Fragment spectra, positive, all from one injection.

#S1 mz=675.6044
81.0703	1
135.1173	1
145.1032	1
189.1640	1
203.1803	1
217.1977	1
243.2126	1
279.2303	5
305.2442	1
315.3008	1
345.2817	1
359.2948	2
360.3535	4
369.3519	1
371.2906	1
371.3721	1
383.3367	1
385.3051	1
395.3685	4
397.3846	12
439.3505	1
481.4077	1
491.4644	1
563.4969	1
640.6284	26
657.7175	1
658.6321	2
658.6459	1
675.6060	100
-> Tentative composition C47H79O2+. RT = 575 s

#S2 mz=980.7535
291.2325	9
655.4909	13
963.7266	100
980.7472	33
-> Tentative composition C58H103NNaO9+. This ion alone may not settle the call. RT = 582 s.
Peaks: 291.2325 = C19H31O2+ | 655.4909 = C39H68NaO6+ | 963.7266 = C58H100NaO9+ (NH3 lost) | 980.7472 = C58H103NNaO9+ precursor

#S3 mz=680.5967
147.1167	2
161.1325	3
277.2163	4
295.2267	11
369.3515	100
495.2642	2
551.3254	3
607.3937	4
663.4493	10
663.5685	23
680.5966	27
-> Tentatively CCCc1oc(CCCCCCCCC(=O)OC2CCC3(C)C(=CCC4C3CCC3(C)C(C(C)CCCC(C)C)CCC43)C2)c(C)c1C or a related isomer (C45H74O3, [M+NH4]+). RT = 584 s.
Chance of each structure for C45H74O3 [M+NH4]+: CCCCCc1oc(CCCCCCC(=O)OC2CCC3(C)C(=CCC4C3CCC3(C)C(C(C)CCCC(C)C)CCC43)C2)c(C)c1C: 0.14 | CCCc1oc(CCCCCCCCC(=O)OC2CCC3(C)C(=CCC4C3CCC3(C)C(C(C)CCCC(C)C)CCC43)C2)c(C)c1C: 0.10 | something else: 0.76
Peaks: 277.2163 = C18H29O2+ | 295.2267 = C18H31O3+ | 369.3515 = C27H45+ | 680.5966 = C45H78NO3+ precursor

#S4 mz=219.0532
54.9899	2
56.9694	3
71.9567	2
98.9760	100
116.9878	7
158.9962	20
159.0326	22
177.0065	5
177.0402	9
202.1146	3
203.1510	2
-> Likely metal adduct ion. RT = 585 s

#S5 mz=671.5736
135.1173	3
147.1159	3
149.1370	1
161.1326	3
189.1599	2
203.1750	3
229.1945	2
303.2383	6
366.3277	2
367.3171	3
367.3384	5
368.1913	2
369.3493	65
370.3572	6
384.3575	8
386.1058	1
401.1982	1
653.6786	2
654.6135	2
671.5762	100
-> A weak lead: CE 18:2, C45H76O2, [M+Na]+. A better scan would help confirm this. RT = 586 s.
Peaks: 161.1326 = C12H17+ | 367.3384 = C27H43+ | 671.5762 = C45H76NaO2+ precursor

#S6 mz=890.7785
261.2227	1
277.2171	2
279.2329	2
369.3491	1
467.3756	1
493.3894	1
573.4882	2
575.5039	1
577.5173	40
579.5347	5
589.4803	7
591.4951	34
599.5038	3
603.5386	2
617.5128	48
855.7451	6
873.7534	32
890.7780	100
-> Tentative composition C55H104NO7+. RT = 587 s.
Peaks: 573.4882 = C37H65O4+ | 579.5347 = C37H71O4+ | 603.5386 = C39H71O4+ | 617.5128 = C39H69O5+ | 855.7451 = C55H99O6+ (H2O + NH3 lost) | 873.7534 = C55H101O7+ (NH3 lost) | 890.7780 = C55H104NO7+ precursor

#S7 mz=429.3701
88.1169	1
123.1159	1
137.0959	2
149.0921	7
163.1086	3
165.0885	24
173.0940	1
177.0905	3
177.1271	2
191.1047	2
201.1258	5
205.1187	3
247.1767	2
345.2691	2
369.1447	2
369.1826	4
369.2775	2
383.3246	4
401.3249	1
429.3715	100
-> Ion formula C29H49O2+; adduct and structure open. A better scan would help confirm this. RT = 588 s

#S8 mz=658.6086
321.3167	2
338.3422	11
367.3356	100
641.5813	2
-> Tentative composition C43H80NO3+. A better scan would help confirm this. Some main peaks are unassigned, so the spectrum may be mixed. RT = 588 s

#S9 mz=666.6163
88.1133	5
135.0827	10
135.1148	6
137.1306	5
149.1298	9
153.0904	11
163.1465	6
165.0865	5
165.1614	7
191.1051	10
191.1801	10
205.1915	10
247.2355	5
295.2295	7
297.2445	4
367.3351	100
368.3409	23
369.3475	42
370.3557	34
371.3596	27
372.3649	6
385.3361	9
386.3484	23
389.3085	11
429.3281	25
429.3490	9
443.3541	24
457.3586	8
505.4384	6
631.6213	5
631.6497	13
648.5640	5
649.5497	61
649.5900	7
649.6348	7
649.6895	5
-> Tentative composition C45H80NO2+. A better scan would help confirm this. RT = 588 s

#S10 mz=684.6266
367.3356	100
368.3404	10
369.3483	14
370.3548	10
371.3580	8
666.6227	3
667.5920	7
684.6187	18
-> Tentative composition C45H82NO3+. This ion alone may not settle the call. RT = 588 s.
Peaks: 367.3356 = C27H43+

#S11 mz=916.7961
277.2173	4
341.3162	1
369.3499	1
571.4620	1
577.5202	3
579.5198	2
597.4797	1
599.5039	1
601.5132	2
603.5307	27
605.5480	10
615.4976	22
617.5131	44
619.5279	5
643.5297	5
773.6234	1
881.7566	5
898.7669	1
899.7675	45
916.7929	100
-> Formula: undetermined. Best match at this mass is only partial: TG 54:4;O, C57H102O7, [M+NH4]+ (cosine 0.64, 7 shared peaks). RT = 589 s

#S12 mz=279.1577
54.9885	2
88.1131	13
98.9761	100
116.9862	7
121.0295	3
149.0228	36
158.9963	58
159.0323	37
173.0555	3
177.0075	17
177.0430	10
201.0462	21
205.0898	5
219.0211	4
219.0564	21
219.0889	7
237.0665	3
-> Likely calcium adduct ion: CaC10H27N2O4+. RT = 590 s

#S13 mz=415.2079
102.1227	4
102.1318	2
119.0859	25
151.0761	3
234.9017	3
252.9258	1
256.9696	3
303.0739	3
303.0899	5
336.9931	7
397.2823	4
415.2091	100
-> Tentative composition C22H32NaO6+. RT = 593 s.
Peaks: 119.0859 = C9H11+ | 151.0761 = C9H11O2+ | 415.2091 = C22H32NaO6+ precursor

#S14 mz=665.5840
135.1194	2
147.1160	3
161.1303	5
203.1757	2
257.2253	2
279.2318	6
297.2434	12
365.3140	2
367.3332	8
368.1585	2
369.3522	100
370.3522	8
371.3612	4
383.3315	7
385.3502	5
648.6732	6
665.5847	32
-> Tentative composition C45H77O3+. This ion alone may not settle the call. RT = 593 s.
Peaks: 279.2318 = C18H31O2+ | 297.2434 = C18H33O3+ | 369.3522 = C27H45+ | 383.3315 = C27H43O+ | 665.5847 = C45H77O3+ precursor

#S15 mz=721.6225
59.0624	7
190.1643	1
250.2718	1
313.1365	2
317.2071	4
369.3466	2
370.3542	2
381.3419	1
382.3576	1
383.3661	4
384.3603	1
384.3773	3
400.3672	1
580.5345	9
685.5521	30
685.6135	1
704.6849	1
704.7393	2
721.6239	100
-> Tentative composition C47H81N2O3+. This ion alone may not settle the call. RT = 594 s

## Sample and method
Organism: Rattus norvegicus
Method: reversed phase LC-QTOF
Treatment: ad libitum feeding
Material: plasma
Feeding state: Fast
Time: 52 weeks of diet
Genotype: high capacity runner
Dataset: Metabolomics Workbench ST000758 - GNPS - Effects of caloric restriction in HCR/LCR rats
Tags: Metabolomics Workbench, ST000758, MS analysis
